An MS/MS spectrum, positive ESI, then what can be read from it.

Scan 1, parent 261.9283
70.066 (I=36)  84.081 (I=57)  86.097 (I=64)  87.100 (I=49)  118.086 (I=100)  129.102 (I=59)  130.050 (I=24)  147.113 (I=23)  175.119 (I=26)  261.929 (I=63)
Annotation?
No confident match or formula. tR 0.7 min.

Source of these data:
Acquired on: Q Exactive
Sample metadata: material: Tomato; extract: methanol-water 1:1; method: reverse phase C18, positive ESI, Q Exactive
Dataset: Burger ingredients common human diet
Tags: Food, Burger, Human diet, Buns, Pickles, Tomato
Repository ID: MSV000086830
